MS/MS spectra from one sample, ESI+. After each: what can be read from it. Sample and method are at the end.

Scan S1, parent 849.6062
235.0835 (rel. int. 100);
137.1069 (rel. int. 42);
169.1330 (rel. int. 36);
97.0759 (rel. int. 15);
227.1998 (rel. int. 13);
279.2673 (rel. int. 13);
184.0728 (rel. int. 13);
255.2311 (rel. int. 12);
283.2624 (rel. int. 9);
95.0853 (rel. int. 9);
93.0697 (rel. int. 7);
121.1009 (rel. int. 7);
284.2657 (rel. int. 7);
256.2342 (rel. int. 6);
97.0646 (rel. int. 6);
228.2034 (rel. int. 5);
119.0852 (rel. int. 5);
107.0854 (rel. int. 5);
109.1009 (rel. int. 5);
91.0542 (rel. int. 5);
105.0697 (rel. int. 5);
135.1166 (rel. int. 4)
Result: Fragments with one fitting formula: 137.1069 C8H13N2+, 121.1009 C9H13+, 119.0852 C9H11+, 107.0854 C8H11+, 97.0759 C5H9N2+, 97.0646 C6H9O+, 95.0853 C7H11+, 93.0697 C7H9+. It comes off at 51.0 min.

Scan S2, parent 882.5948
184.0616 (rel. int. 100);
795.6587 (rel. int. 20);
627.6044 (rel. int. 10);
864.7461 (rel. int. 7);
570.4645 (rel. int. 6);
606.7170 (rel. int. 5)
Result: Tentative composition C52H85NO8P+. This scan alone may not settle the call. It comes off at 51.1 min.

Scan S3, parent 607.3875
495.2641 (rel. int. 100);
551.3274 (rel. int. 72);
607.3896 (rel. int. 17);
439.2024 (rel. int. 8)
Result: Tentative composition C38H56O4P+. It comes off at 51.2 min.
Annotated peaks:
- 439.2024 = C26H32O4P+
- 495.2641 = C30H40O4P+
- 551.3274 = C34H48O4P+
- 607.3896 = precursor
Chance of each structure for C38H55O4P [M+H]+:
- CC(C)(C)c1ccc(OP(=O)(Oc2ccc(C(C)(C)C)cc2C(C)(C)C)Oc2ccc(C(C)(C)C)cc2C(C)(C)C)cc1 (in silico) (14%)
- something else (86%)

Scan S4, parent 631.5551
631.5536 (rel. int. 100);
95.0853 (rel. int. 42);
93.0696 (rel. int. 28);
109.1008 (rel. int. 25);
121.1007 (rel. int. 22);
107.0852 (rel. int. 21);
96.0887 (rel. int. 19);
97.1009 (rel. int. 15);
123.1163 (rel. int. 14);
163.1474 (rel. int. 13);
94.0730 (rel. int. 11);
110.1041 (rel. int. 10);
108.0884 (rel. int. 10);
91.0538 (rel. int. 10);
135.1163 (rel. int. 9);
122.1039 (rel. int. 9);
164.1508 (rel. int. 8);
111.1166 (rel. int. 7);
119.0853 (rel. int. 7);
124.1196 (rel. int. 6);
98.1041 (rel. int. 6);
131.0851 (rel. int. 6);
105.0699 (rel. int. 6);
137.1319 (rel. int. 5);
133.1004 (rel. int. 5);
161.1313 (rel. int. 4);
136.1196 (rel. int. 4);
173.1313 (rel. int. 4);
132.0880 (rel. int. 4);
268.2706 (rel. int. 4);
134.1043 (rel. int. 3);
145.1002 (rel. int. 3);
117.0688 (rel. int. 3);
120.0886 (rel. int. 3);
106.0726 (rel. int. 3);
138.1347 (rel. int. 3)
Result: Fragments with one fitting formula: 173.1313 C13H17+, 163.1474 C12H19+, 161.1313 C12H17+, 145.1002 C11H13+, 137.1319 C10H17+, 135.1163 C10H15+, 133.1004 C10H13+, 131.0851 C10H11+, 123.1163 C9H15+, 121.1007 C9H13+, 119.0853 C9H11+, 117.0688 C9H9+, 111.1166 C8H15+, 109.1008 C8H13+, 107.0852 C8H11+, 105.0699 C8H9+, 97.1009 C7H13+, 95.0853 C7H11+, 93.0696 C7H9+, 91.0538 C7H7+. It comes off at 51.7 min.

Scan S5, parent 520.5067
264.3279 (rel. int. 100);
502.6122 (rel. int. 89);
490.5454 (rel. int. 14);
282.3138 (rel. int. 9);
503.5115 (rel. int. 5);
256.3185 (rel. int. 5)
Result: Tentative composition C34H66NO2+. Much of the strong signal is not assigned to this ion. It comes off at 52.2 min.

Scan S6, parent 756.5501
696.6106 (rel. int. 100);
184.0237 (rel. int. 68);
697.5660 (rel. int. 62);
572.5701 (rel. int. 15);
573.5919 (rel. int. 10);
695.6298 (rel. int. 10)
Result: Tentative composition C42H79NO8P+. This scan alone may not settle the call. It comes off at 52.3 min.

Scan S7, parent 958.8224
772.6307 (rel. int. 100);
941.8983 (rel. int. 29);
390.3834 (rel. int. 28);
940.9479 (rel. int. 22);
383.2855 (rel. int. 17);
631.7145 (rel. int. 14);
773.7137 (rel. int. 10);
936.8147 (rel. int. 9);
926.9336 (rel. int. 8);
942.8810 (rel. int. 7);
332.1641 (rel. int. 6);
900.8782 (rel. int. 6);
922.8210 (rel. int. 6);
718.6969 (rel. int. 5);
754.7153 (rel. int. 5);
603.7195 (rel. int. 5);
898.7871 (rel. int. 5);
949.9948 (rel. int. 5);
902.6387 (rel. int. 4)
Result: Tentative composition C56H112NO10+. This ion alone may not settle the call. It comes off at 52.8 min.
Annotated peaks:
- 772.6307 = C44H86NO9+

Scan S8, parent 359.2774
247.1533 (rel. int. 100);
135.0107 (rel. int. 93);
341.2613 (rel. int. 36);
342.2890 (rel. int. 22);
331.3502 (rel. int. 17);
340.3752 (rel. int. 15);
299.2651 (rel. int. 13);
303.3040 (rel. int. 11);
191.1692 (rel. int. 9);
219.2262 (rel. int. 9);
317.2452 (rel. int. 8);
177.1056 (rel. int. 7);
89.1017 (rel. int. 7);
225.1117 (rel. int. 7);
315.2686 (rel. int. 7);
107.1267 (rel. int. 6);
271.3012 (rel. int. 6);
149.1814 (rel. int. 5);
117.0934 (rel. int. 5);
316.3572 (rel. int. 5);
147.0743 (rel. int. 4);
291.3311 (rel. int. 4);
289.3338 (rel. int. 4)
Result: Tentative composition C20H39O5+. Much of the strong signal is not assigned to this ion. It comes off at 52.8 min.

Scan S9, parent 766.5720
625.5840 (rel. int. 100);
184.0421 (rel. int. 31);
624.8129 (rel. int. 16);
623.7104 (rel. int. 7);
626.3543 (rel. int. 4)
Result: Tentative composition C44H81NO7P+. Likely class: Glycerophospholipids. It comes off at 52.9 min.

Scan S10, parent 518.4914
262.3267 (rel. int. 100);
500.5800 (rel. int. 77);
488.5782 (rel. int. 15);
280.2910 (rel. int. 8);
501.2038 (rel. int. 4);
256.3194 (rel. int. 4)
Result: Ion formula C34H64NO2+; adduct and structure open. This scan alone may not settle the call. Much of the strong signal is not assigned to this ion. It comes off at 53.0 min.

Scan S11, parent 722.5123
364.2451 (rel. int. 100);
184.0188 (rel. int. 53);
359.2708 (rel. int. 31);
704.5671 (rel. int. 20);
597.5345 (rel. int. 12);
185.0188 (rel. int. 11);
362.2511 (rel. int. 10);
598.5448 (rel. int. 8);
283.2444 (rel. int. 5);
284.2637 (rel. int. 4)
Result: Tentative composition C41H73NO7P+. This scan alone may not settle the call. It comes off at 53.0 min.

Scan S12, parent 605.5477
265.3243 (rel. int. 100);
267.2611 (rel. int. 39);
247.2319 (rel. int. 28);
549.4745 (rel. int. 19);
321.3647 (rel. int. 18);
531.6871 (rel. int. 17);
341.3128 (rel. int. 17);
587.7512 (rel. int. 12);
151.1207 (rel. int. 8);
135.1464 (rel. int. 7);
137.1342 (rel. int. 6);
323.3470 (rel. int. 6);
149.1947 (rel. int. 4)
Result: Ion formula C39H73O4+; adduct and structure open. This scan alone may not settle the call. It comes off at 53.8 min.

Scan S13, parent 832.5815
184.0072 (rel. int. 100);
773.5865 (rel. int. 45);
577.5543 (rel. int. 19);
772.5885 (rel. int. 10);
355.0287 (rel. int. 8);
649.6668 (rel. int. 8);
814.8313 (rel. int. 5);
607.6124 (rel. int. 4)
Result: Tentative composition C48H83NO8P+. It comes off at 54.0 min.
Annotated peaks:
- 577.5543 = C38H73O3+

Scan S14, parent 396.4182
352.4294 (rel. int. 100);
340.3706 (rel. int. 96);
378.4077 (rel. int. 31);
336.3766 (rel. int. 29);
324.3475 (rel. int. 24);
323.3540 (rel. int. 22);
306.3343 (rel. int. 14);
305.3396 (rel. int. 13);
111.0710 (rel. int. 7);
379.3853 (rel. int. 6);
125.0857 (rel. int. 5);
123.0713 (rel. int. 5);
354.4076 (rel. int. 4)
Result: Tentative composition C26H54NO+. It comes off at 54.2 min.

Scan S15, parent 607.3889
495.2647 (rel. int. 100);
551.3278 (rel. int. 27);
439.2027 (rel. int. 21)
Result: Ion C38H56O4P+, likely [M+H]+ of C38H55O4P; structure open. Likely class: Organic phosphoric acids and derivatives. It comes off at 54.7 min.
Annotated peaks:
- 439.2027 = C26H32O4P+
- 495.2647 = C30H40O4P+
- 551.3278 = C34H48O4P+
Chance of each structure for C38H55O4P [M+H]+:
- CC(C)(C)c1ccc(OP(=O)(Oc2ccc(C(C)(C)C)cc2C(C)(C)C)Oc2ccc(C(C)(C)C)cc2C(C)(C)C)cc1 (in silico) (16%)
- (2-tert-butylphenyl) bis(2,4-ditert-butylphenyl) phosphate, CC(C)(C)c1ccc(OP(=O)(Oc2ccccc2C(C)(C)C)Oc2ccc(C(C)(C)C)cc2C(C)(C)C)c(C(C)(C)C)c1 (4%)
- something else (80%)

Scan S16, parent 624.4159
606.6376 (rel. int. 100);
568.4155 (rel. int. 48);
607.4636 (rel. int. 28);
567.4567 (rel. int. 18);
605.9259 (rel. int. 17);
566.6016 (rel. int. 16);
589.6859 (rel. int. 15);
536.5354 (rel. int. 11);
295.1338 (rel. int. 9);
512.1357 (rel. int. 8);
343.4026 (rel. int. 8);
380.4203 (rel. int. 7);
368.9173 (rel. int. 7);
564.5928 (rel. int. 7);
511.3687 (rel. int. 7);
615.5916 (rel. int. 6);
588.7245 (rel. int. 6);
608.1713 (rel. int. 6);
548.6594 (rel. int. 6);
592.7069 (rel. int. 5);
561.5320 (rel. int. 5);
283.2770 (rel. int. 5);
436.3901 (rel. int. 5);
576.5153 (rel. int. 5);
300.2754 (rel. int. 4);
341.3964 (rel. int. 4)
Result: Tentative composition C38H59NO4P+. This ion alone may not settle the call. It comes off at 55.0 min.

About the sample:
Sample origin: Homo sapiens
Acquired on: LTQ Orbitrap Velos
Preparation in this study: MPLEx chloroform/methanol extraction of cells, lipid (organic) phase dried; LC-MS/MS lipidomics in positive mode on a C18 HSS T3 column, LTQ Orbitrap Velos.
Study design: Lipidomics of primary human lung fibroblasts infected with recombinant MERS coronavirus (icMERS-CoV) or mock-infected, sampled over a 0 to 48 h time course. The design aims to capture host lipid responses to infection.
Time: 24 h
Method: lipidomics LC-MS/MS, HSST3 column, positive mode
Treatment: mock infection (control)
Material: primary lung fibroblasts
Data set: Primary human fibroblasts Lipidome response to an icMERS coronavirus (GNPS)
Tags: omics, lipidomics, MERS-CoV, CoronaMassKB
